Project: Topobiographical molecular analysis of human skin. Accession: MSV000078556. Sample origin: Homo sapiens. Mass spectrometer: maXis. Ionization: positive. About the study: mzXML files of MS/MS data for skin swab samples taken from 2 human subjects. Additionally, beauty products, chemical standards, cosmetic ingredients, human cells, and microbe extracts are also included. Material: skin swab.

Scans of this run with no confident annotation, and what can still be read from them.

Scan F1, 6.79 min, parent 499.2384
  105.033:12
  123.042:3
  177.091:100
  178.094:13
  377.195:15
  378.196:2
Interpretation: Fragments: 377.195 C21H29O6+, 177.091 C11H13O2+, 105.033 C7H5O+. Best ion formula, uncertain: C28H35O8+.

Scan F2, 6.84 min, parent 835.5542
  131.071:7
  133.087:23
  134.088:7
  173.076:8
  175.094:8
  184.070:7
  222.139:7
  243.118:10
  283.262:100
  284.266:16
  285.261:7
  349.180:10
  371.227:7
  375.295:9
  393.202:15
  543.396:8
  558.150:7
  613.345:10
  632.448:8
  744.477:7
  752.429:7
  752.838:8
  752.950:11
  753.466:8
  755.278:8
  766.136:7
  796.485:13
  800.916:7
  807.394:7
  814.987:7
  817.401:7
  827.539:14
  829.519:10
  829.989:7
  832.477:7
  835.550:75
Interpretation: Fragments: 543.396 C29H55N2O7+, 283.262 C18H35O2+, 175.094 C8H15O4+, 133.087 C6H13O3+. Best ion formula, uncertain: C42H79N2O14+.

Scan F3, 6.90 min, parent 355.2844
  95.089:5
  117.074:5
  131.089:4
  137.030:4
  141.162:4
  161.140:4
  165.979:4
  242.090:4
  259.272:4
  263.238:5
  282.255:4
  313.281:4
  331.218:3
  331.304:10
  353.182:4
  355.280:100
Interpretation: The ion is C21H39O4+. This scan alone may not settle the call.

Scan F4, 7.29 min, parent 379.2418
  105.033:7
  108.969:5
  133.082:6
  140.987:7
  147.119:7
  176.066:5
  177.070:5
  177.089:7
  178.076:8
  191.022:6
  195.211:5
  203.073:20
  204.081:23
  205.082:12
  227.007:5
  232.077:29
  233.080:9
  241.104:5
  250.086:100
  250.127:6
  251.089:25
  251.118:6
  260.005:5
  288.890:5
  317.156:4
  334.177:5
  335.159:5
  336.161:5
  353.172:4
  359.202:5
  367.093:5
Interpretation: [M+NH4]+ of C24H27NO2, probably Octocrylene, CCCCC(CC)COC(=O)C(C#N)=C(c1ccccc1)c1ccccc1. Class: Benzene and substituted derivatives.
Chance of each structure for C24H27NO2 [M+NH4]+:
Octocrylene, CCCCC(CC)COC(=O)C(C#N)=C(c1ccccc1)c1ccccc1: 75%
octan-2-yl 2-cyano-3,3-diphenylprop-2-enoate, CCCCCCC(C)OC(=O)C(C#N)=C(c1ccccc1)c1ccccc1: 4%
something else: 21%

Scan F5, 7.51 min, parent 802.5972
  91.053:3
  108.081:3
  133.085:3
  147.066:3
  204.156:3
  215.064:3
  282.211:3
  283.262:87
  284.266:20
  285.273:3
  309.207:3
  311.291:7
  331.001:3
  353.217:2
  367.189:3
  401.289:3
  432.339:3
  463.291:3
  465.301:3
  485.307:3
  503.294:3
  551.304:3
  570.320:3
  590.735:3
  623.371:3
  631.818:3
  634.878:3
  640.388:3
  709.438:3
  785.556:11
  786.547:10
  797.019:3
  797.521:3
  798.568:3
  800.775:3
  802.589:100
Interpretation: Fragments: 785.556 C44H82O9P+, 311.291 C20H39O2+, 283.262 C18H35O2+. Best ion formula, uncertain: C44H85NO9P+.

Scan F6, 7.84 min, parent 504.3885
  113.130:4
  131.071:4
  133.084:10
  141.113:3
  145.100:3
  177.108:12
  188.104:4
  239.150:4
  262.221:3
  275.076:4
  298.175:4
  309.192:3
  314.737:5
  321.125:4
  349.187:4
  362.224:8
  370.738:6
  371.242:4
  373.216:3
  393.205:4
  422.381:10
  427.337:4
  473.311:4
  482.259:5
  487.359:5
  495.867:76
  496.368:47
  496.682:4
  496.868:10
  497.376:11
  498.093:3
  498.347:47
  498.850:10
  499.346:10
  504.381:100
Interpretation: The ion is C27H54NO7+. This scan alone may not settle the call. Much of the strong signal is not assigned to this ion.

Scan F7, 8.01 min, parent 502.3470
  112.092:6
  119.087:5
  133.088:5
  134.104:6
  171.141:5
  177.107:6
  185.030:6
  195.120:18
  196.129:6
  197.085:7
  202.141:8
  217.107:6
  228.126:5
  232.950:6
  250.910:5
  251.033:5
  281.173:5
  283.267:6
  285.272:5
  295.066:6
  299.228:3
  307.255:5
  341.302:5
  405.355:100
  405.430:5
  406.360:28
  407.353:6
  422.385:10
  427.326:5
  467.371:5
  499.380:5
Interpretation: Best ion formula, uncertain: C23H52NO8S+.
Chance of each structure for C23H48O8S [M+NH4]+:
CCCCCCCCCCCCCCCOCCOCCOCCOCCOS(=O)(=O)O: 53%
something else: 47%

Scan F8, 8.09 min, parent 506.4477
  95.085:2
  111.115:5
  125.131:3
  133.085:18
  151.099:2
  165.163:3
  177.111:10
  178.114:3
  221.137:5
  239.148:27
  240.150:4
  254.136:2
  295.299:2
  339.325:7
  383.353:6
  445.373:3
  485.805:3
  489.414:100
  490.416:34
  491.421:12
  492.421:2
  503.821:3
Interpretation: Tentatively CCCCCCCCC=CCCCCCCCCOCCOCCOCCOCCOCCO or a related isomer (C28H56O6, [M+NH4]+).
Chance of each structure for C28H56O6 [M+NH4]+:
CCCCCCCCC=CCCCCCCCCOCCOCCOCCOCCOCCO: 58%
something else: 42%

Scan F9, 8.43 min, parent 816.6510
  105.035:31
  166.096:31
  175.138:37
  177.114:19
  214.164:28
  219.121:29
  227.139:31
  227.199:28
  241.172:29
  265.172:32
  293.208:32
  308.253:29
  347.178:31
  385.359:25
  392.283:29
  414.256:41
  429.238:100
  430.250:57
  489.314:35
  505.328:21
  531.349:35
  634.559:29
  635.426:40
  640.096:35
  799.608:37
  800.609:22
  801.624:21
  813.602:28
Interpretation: Best ion formula, uncertain: C46H90NO10+. This scan alone may not settle the call.

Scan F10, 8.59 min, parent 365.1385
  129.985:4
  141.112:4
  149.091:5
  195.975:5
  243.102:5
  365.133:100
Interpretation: The ion is C20H22NaO5+. Another ion of the same compound would help confirm this.

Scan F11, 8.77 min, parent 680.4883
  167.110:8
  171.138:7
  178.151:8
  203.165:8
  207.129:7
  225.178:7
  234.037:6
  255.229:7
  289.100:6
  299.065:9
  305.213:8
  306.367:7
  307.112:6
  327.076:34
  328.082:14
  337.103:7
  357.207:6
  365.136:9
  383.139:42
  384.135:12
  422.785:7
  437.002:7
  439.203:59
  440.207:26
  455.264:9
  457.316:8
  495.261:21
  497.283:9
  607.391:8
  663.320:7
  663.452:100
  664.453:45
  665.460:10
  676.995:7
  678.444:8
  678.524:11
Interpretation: Assigned ions: 663.452 C42H64O4P+, 439.203 C26H32O4P+, 383.139 C22H24O4P+. [M+NH4]+ of C42H63O4P, probably Tris(2,4-di-tert-butylphenyl)phosphate, CC(C)(C)c1ccc(OP(=O)(Oc2ccc(C(C)(C)C)cc2C(C)(C)C)Oc2ccc(C(C)(C)C)cc2C(C)(C)C)c(C(C)(C)C)c1.
Chance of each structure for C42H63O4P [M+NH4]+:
Tris(2,4-di-tert-butylphenyl)phosphate, CC(C)(C)c1ccc(OP(=O)(Oc2ccc(C(C)(C)C)cc2C(C)(C)C)Oc2ccc(C(C)(C)C)cc2C(C)(C)C)c(C(C)(C)C)c1: 80%
something else: 20%

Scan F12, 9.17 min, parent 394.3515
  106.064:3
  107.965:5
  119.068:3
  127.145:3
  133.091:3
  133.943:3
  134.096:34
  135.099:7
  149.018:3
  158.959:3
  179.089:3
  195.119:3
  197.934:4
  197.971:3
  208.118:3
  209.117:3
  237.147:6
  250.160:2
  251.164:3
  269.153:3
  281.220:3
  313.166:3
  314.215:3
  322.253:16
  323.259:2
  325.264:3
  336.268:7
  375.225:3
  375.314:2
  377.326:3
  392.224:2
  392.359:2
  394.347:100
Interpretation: Best ion formula, uncertain: C21H48NO5+. The call may need more than this one scan.

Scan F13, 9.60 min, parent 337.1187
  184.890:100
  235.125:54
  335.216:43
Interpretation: Best ion formula, uncertain: C16H23ClNaO4+. Another ion of the same compound would help confirm this.

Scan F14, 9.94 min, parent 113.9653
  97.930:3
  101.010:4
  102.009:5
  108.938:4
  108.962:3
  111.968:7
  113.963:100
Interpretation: Likely inorganic or metal-containing ion. This scan alone may not settle the call.

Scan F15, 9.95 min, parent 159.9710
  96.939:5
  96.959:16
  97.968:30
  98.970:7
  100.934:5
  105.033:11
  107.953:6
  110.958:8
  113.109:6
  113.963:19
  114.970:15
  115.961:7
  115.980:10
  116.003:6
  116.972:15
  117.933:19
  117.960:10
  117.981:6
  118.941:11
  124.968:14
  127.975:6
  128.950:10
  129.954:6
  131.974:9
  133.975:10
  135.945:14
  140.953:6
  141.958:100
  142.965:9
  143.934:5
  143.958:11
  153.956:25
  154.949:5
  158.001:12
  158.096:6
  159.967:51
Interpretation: Likely inorganic or metal-containing ion. This scan alone may not settle the call.

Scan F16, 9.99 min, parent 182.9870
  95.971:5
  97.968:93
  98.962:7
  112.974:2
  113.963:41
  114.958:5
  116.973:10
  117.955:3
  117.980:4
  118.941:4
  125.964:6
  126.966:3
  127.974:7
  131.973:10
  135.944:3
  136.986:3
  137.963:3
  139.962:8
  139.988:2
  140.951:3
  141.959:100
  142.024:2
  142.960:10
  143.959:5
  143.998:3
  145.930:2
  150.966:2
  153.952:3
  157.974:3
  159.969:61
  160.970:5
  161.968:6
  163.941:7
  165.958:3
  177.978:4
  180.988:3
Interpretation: Likely inorganic or metal-containing ion.

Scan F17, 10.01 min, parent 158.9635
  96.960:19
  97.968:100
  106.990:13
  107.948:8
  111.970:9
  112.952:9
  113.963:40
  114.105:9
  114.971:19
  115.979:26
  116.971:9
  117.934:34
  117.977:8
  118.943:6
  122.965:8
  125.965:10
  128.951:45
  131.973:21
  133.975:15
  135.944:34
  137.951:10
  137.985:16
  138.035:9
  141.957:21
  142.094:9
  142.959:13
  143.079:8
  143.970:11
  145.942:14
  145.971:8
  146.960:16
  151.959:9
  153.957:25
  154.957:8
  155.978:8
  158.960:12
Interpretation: Likely inorganic or metal-containing ion.
